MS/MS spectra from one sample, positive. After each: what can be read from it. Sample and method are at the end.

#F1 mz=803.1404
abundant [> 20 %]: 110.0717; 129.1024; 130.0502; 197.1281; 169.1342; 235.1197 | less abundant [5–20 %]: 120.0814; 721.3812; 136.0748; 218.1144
Low-mass fragments fit 130.0502 C5H8NO3+, 120.0814 C8H10N+. No formula scored well. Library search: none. The spectrum may be mixed. tR 9.9 min. CE 15.

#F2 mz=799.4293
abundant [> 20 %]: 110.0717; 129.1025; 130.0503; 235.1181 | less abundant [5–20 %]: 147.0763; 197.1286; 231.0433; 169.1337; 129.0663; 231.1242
Low-mass fragments fit 147.0763 C5H11N2O3+, 130.0503 C5H8NO3+. No formula scored well. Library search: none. The spectrum may be mixed. tR 9.8 min. CE 15.

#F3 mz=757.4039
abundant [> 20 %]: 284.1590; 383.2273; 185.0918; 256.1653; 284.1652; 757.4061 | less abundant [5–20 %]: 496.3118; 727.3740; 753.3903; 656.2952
Likely siloxane background ion. This scan alone may not settle the call. Confidence 0.93. The spectrum may be mixed. tR 8.9 min. CE 15.

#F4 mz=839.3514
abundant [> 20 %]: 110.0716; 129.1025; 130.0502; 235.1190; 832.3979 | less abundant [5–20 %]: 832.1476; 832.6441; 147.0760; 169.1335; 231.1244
Low-mass fragments fit 147.0760 C5H11N2O3+, 130.0502 C5H8NO3+. No formula scored well. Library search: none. The spectrum may be mixed. tR 9.8 min. CE 15.

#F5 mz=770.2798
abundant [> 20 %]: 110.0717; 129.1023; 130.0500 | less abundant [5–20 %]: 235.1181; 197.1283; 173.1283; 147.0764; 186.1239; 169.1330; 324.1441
Low-mass fragments fit 147.0764 C5H11N2O3+, 130.0500 C5H8NO3+. No formula scored well. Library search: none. The spectrum may be mixed. tR 9.7 min. CE 15.

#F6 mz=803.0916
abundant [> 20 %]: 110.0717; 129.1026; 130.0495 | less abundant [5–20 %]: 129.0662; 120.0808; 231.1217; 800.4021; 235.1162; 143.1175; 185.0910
Low-mass fragments fit 120.0808 C8H10N+. No formula scored well. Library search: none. The spectrum may be mixed. tR 9.7 min. CE 15.

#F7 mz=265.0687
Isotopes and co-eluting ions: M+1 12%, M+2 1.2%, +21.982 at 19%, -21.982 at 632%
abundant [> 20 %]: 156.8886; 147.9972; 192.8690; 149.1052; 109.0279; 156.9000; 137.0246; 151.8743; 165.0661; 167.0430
The ion is C12H10N4NaO2+. This ion alone may not settle the call. Much of the strong signal is not assigned to this ion. tR 9.7 min. CE 15.

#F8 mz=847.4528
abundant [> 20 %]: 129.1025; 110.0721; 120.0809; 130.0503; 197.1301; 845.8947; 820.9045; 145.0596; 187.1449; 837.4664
Low-mass fragments fit 130.0503 C5H8NO3+, 120.0809 C8H10N+. No formula scored well. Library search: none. The spectrum may be mixed. tR 9.9 min. CE 15.

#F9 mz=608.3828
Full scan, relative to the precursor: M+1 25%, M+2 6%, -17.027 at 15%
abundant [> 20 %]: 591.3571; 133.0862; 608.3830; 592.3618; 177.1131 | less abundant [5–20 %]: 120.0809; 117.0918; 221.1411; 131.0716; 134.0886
[M+NH4]+ of C26H54O14; best candidate, uncertain: HO-PEG13-OH, OCCOCCOCCOCCOCCOCCOCCOCCOCCOCCOCCOCCOCCO. Class: Organooxygen compounds. Confidence 0.70. tR 9.3 min. CE 15.
Possible structures for C26H54O14 [M+NH4]+ (probability): HO-PEG13-OH, OCCOCCOCCOCCOCCOCCOCCOCCOCCOCCOCCOCCOCCO: 70%; other: 30%
Peak formulas, by exact mass: m/z 117.0918 C6H13O2+; m/z 131.0716 C6H11O3+; m/z 133.0862 C6H13O3+; m/z 177.1131 C8H17O4+; m/z 221.1411 C13H19NO2+•; m/z 591.3571 C26H55O14+; m/z 608.3830 C26H58NO14+ (precursor)

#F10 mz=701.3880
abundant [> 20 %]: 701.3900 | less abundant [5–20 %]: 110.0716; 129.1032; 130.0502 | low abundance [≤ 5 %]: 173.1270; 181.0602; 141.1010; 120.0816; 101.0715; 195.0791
Low-mass fragments fit 130.0502 C5H8NO3+, 129.1032 C6H13N2O+, 120.0816 C8H10N+, 101.0715 C4H9N2O+. No formula scored well. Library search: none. The spectrum may be mixed. tR 9.8 min. CE 15.

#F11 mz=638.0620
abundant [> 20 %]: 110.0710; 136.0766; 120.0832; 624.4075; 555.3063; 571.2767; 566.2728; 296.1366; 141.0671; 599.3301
Low-mass fragments fit 136.0766 C8H10NO+, 110.0710 C5H8N3+. No formula scored well. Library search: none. The spectrum may be mixed. tR 9.5 min. CE 15.

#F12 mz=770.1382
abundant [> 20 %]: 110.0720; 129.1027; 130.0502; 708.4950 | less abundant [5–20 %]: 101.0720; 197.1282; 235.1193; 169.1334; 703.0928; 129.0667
Likely multiply charged ion. This ion alone may not settle the call. Confidence 0.90. The spectrum may be mixed. tR 9.9 min. CE 15.

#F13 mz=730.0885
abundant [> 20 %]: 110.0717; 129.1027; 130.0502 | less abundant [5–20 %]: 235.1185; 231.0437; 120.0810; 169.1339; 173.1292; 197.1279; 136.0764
Low-mass fragments fit 130.0502 C5H8NO3+, 120.0810 C8H10N+. No formula scored well. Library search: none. The spectrum may be mixed. tR 9.8 min. CE 15.

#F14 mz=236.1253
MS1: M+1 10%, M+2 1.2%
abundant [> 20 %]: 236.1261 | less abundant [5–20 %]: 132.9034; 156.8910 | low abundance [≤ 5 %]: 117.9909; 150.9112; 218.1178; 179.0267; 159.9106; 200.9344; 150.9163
No formula scored well. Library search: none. tR 9.3 min. CE 15.

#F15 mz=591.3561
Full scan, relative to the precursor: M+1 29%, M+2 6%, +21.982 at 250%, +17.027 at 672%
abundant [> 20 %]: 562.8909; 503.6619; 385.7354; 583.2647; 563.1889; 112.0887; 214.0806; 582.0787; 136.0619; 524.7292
Tentative composition C26H55O14+. This ion alone may not settle the call. Much of the strong signal is not assigned to this ion. tR 9.4 min. CE 15.

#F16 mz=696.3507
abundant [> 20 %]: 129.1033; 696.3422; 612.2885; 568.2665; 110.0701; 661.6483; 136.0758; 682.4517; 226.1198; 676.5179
Low-mass fragments fit 129.1033 C6H13N2O+. No formula scored well. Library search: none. The spectrum may be mixed. tR 9.6 min. CE 15.

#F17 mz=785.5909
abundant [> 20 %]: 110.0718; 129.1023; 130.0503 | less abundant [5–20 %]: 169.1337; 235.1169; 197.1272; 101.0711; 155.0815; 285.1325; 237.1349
Low-mass fragments fit 130.0503 C5H8NO3+, 101.0711 C4H9N2O+. No formula scored well. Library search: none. The spectrum may be mixed. tR 9.8 min. CE 15.

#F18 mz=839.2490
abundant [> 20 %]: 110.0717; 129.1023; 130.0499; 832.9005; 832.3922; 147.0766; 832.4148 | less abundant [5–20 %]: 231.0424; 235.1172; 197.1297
Low-mass fragments fit 130.0499 C5H8NO3+. No formula scored well. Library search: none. The spectrum may be mixed. tR 9.8 min. CE 15.

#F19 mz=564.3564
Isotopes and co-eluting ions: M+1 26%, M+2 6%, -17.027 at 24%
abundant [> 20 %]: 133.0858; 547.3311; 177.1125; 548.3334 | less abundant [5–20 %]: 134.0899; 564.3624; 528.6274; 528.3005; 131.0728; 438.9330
[M+NH4]+ of C24H50O13, probably dodecaethylene glycol, OCCOCCOCCOCCOCCOCCOCCOCCOCCOCCOCCOCCO. Class: Organooxygen compounds. Confidence 0.79. tR 8.9 min. CE 15.
Possible structures for C24H50O13 [M+NH4]+ (probability): dodecaethylene glycol, OCCOCCOCCOCCOCCOCCOCCOCCOCCOCCOCCOCCO: 79%; other: 21%
Peak formulas, by exact mass: m/z 133.0858 C6H13O3+ from *CCOCCOCCO; m/z 177.1125 C8H17O4+ from *CCOCCOCCOCCO; m/z 547.3311 C24H51O13+; m/z 564.3624 C24H54NO13+ (precursor)

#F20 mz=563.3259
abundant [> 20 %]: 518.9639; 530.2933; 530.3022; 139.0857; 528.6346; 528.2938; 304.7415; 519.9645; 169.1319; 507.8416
Tentative composition C24H51O14+. This scan alone may not settle the call. Much of the strong signal is not assigned to this ion. The spectrum may be mixed. tR 8.9 min. CE 15.

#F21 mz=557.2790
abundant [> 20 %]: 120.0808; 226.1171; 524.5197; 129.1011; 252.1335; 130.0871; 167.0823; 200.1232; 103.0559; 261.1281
Low-mass fragments fit 130.0871 C6H12NO2+, 120.0808 C8H10N+. No formula scored well. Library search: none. The spectrum may be mixed. tR 9.1 min. CE 15.

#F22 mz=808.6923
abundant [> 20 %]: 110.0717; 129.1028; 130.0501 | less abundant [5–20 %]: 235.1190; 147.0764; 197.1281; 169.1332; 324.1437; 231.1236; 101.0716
Low-mass fragments fit 147.0764 C5H11N2O3+, 130.0501 C5H8NO3+, 101.0716 C4H9N2O+. No formula scored well. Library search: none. The spectrum may be mixed. tR 9.7 min. CE 15.

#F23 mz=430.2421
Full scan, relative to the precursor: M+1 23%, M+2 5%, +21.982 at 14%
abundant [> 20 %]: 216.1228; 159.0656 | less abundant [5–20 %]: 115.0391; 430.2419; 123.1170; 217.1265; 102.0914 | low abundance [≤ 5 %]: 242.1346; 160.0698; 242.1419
Tentatively COC(=O)CCC(=O)OCCN1C(C)(C)CC(OC(=O)CCC(=O)OC)CC1(C)C or a related isomer (C21H35NO8, [M+H]+). Class: Carboxylic acids and derivatives. Confidence 0.53. tR 9.2 min. CE 15.
Possible structures for C21H35NO8 [M+H]+ (probability): COC(=O)CCC(=O)OCCN1C(C)(C)CC(OC(=O)CCC(=O)OC)CC1(C)C: 46%; other: 54%
Peak formulas, by exact mass: m/z 102.0914 C5H12NO+; m/z 115.0391 C5H7O3+; m/z 123.1170 C9H15+; m/z 159.0656 C7H11O4+; m/z 216.1228 C10H18NO4+; m/z 430.2419 C21H36NO8+ (precursor)

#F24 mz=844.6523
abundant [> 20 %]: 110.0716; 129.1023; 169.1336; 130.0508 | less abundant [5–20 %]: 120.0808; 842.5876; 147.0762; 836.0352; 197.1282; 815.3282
Low-mass fragments fit 147.0762 C5H11N2O3+, 130.0508 C5H8NO3+, 120.0808 C8H10N+. No formula scored well. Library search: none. The spectrum may be mixed. tR 9.9 min. CE 15.

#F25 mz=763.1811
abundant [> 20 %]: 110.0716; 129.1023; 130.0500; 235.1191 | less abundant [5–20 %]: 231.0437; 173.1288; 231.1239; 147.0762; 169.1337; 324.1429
Low-mass fragments fit 147.0762 C5H11N2O3+, 130.0500 C5H8NO3+. No formula scored well. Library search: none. The spectrum may be mixed. tR 9.7 min. CE 15.

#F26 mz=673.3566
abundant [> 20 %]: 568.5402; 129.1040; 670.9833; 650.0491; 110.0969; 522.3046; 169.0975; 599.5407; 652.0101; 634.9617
Low-mass fragments fit 110.0969 C7H12N+. No formula scored well. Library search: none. The spectrum may be mixed. tR 9.0 min. CE 15.

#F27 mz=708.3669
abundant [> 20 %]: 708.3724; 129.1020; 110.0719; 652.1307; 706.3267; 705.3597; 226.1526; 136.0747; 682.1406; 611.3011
No formula scored well. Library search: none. The spectrum may be mixed. tR 9.6 min. CE 15.

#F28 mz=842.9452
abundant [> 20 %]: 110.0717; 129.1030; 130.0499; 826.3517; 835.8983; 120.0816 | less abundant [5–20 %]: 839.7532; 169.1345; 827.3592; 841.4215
Low-mass fragments fit 130.0499 C5H8NO3+, 120.0816 C8H10N+. No formula scored well. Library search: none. The spectrum may be mixed. tR 9.9 min. CE 15.

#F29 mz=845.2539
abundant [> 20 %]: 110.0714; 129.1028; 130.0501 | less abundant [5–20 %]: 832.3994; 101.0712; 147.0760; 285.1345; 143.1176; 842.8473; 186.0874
Low-mass fragments fit 147.0760 C5H11N2O3+, 130.0501 C5H8NO3+, 101.0712 C4H9N2O+. No formula scored well. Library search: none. The spectrum may be mixed. tR 9.7 min. CE 15.

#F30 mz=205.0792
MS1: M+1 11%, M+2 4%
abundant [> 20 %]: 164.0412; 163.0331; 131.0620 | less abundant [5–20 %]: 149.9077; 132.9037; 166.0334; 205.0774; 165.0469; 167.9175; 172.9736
Ion C11H13N2S+, likely [M+H]+ of C11H12N2S; structure open. This scan alone may not settle the call. Confidence 0.92. tR 9.1 min. CE 15.
Possible structures for C11H12N2S [M+H]+ (probability): 6-methyl-2-prop-2-enylsulfanyl-1H-benzimidazole, C=CCSc1nc2ccc(C)cc2[nH]1: 34%; 4-methyl-2-prop-2-enylsulfanyl-1H-benzimidazole, C=CCSc1nc2c(C)cccc2[nH]1: 4%; other: 62%
Peak formulas, by exact mass: m/z 163.0331 C8H7N2S+; m/z 164.0412 C8H8N2S+•

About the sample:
MS platform: Waters SYNAPT G2-S
